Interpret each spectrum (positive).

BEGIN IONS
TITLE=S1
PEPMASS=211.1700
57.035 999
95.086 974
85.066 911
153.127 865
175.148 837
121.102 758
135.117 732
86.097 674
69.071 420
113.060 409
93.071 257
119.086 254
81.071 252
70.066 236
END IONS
Neutral losses: 2 H2O to 175.148. By mass alone: 135.117 C10H15+, 121.102 C9H13+, 95.086 C7H11+, 85.066 C5H9O+, 57.035 C3H5O+. Eluted at 32.0 min.

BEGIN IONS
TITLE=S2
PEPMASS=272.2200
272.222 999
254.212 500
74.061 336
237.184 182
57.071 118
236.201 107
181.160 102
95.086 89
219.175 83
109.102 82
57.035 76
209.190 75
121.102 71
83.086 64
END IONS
By mass alone: 57.071 C4H9+, 57.035 C3H5O+. Eluted at 32.3 min.

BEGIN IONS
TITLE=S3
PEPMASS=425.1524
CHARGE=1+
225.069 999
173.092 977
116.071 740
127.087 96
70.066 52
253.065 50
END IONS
Tentative formulas, best first: C26H21N2O4+, score 0.25. By mass alone: 173.092 C7H13N2O3+, 116.071 C5H10NO2+. Eluted at 31.5 min.

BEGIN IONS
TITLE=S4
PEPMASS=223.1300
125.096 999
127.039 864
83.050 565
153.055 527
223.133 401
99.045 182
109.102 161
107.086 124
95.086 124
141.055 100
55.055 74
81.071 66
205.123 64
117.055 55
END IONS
By mass alone: 109.102 C8H13+, 99.045 C5H7O2+, 95.086 C7H11+, 83.050 C5H7O+, 81.071 C6H9+. Eluted at 30.7 min.

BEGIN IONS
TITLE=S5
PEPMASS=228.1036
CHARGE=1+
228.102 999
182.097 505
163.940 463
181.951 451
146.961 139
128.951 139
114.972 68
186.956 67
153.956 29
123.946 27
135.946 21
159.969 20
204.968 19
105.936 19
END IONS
Best ion formula, uncertain: C14H14NO2+. The call may need more than this one scan. Eluted at 32.1 min.

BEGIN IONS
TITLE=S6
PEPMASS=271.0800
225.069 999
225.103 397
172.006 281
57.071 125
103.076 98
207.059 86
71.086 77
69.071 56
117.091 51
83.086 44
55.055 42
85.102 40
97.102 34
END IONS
By mass alone: 103.076 C5H11O2+, 71.086 C5H11+, 69.071 C5H9+, 57.071 C4H9+. Eluted at 31.6 min.

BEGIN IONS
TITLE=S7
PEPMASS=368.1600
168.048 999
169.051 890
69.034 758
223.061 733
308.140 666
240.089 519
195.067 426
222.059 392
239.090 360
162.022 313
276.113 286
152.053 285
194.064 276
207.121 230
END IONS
Best ion formula, uncertain: C20H22N3O4+. A better scan would help confirm this. Eluted at 30.4 min.

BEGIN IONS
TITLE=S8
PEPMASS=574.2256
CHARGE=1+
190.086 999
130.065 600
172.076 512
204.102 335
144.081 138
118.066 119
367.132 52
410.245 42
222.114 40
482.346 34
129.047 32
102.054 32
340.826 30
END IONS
Tentative formulas, best first: C36H32NO6+, score 0.48. By mass alone: 144.081 C10H10N+, 130.065 C9H8N+, 118.066 C8H8N+. Possible markers: 130.065 (indole methylene). Eluted at 32.3 min.

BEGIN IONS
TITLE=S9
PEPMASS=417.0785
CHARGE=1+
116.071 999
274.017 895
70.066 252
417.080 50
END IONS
Tentative formulas, best first: C15H17N2O12+, score 0.18. By mass alone: 116.071 C5H10NO2+, 70.066 C4H8N+. Possible markers: 70.066 (proline immonium). Eluted at 30.9 min.

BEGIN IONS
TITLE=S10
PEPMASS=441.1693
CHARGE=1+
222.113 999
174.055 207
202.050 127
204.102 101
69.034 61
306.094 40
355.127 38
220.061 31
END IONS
Fragment formulas: 222.113 C12H16NO3+, 202.050 C11H8NO3+, 174.055 C10H8NO2+. Best ion formula, uncertain: C23H25N2O7+. Estimated probability 0.50. Eluted at 31.5 min.

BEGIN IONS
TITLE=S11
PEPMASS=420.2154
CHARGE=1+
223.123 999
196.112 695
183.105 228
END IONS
Tentative formulas, best first: C21H30N3O6+, score 0.34. Eluted at 31.1 min.

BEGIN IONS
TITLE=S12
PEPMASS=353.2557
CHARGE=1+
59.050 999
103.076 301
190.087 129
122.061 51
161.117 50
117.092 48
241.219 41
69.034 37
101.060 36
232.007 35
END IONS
[M+H]+ of C17H36O7; a weak lead is CC(O)COC(C)COC(C)COC(C)COC(C)COC(C)O or something close to it. Likely class: Organooxygen compounds. Estimated probability 0.51. Eluted at 32.5 min.
Possible structures for C17H36O7 [M+H]+ (probability): CC(O)COC(C)COC(C)COC(C)COC(C)COC(C)O 0.08; CC(O)COC(C)COC(C)COC(C)COC(C)COCCO (in silico) 0.08; CC(CO)OCC(C)OCC(C)OCC(C)OCC(C)OCCO (in silico) 0.05; other 0.79

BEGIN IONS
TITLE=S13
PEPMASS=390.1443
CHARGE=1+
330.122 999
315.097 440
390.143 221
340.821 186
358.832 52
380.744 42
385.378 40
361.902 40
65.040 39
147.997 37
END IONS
C20H21N3NaO4+; most likely C20H21N3O4 as [M+Na]+. No structure assigned. This ion alone may not settle the call. Estimated probability 0.86. Eluted at 31.0 min.

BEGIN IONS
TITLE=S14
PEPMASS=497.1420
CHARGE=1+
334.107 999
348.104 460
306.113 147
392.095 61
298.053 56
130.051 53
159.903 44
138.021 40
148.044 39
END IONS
Best ion formula, uncertain: C25H25N2O7S+. Estimated probability 0.73. Eluted at 31.4 min.

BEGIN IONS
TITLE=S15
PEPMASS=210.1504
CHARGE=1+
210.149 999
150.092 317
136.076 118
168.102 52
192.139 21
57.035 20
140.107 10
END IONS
Best ion formula, uncertain: C12H20NO2+. The call may need more than this one scan. Estimated probability 0.68. Eluted at 31.6 min.

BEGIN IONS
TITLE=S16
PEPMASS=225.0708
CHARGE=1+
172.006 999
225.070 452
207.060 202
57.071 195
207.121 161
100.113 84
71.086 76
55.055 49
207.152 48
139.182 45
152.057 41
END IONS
Neutral losses: H2O to 207.060. By mass alone: 71.086 C5H11+, 57.071 C4H9+. Eluted at 31.7 min.

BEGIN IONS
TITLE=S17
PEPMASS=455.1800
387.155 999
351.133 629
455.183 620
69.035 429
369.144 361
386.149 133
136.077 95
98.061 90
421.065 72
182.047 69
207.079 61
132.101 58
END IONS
Best ion formula, uncertain: C20H23N8O5+. Estimated probability 0.63. Eluted at 32.8 min.
Possible structures for C20H22N8O5 [M+H]+ (probability): CNC(=O)c1nn(O)c(NC(=O)C2CC2)cc1=Nc1c(O)ccc(-c2ncn(C)n2)c1OC (in silico) 0.14; other 0.86

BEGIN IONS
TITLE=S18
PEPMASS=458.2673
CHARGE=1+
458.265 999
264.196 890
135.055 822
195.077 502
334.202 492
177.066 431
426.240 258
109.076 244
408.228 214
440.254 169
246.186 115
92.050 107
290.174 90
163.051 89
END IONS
Peaks explained: 334.202 C19H28NO4+, 264.196 C16H26NO2+, 195.077 C9H11N2O3+, 135.055 C7H7N2O+. C25H36N3O5+; most likely C25H35N3O5 as [M+H]+. No structure assigned. Estimated probability 0.79. Eluted at 31.1 min.

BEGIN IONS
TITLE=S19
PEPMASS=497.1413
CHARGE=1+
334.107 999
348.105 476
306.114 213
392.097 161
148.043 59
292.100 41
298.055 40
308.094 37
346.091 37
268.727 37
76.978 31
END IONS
Best ion formula, uncertain: C25H25N2O7S+. Estimated probability 0.73. Eluted at 32.9 min.

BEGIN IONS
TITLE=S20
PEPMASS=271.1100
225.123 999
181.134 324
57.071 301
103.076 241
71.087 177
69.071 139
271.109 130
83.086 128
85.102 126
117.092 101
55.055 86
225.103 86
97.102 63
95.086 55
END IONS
By mass alone: 103.076 C5H11O2+, 83.086 C6H11+, 71.087 C5H11+, 69.071 C5H9+, 57.071 C4H9+. Eluted at 30.5 min.

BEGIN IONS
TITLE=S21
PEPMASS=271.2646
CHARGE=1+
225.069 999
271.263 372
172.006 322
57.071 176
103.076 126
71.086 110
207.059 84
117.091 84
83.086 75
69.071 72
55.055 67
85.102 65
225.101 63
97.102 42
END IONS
Fragments: 103.076 C5H11O2+, 71.086 C5H11+, 57.071 C4H9+. C17H35O2+; most likely C17H34O2 as [M+H]+. No structure assigned. Some main peaks are unassigned, so the spectrum may be mixed. Eluted at 31.7 min.

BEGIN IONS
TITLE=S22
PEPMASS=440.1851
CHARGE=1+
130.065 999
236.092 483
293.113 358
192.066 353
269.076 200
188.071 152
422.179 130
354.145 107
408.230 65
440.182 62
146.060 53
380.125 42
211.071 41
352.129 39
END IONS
Fragments: 293.113 C14H17N2O5+, 236.092 C12H14NO4+, 130.065 C9H8N+. Best ion formula, uncertain: C23H26N3O6+. Estimated probability 0.51. Eluted at 32.1 min.

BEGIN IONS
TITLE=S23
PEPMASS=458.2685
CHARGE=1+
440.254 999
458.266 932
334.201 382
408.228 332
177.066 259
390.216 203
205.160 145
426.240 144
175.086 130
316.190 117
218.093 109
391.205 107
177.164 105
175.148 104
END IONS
Tentative formulas, best first: C25H36N3O5+, score 0.47. Neutral losses: CH4O to 426.240. Eluted at 32.7 min.

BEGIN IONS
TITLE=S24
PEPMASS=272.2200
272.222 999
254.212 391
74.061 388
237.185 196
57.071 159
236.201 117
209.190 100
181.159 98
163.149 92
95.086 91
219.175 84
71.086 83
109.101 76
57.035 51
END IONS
By mass alone: 71.086 C5H11+, 57.035 C3H5O+. Eluted at 30.6 min.

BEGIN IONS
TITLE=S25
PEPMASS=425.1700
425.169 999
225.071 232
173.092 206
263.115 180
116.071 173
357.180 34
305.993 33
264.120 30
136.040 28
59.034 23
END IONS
Neutral losses: C6H10O5 to 263.115. By mass alone: 173.092 C7H13N2O3+, 116.071 C5H10NO2+. Eluted at 31.3 min.

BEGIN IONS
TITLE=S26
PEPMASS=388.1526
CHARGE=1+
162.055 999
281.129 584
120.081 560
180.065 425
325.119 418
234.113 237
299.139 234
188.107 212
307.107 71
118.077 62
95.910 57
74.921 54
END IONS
Best ion formula, uncertain: C19H22N3O6+. Estimated probability 0.73. Eluted at 30.6 min.

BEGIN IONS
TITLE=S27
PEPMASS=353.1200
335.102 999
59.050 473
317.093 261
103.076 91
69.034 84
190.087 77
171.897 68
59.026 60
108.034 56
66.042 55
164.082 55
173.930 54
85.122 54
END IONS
By mass alone: 103.076 C5H11O2+, 69.034 C4H5O+, 59.050 C3H7O+. Eluted at 33.1 min.

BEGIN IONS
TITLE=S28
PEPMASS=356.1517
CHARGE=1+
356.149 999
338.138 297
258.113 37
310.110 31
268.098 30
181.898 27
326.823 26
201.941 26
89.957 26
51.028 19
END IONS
Best ion formula, uncertain: C20H22NO5+. Estimated probability 0.84. Eluted at 32.6 min.

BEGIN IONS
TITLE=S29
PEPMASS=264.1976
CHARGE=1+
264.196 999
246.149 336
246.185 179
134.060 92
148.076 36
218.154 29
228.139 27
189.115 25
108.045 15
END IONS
C16H26NO2+; most likely C16H25NO2 as [M+H]+. No structure assigned. Eluted at 31.6 min.

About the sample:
Species: Streptomyces coelicolor
Mass spectrometer: Diones UltiMate 3000
Preparation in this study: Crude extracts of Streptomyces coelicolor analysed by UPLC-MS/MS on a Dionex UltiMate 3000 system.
Study: Streptomyces data August 2019
Keywords: Streptomyces
MassIVE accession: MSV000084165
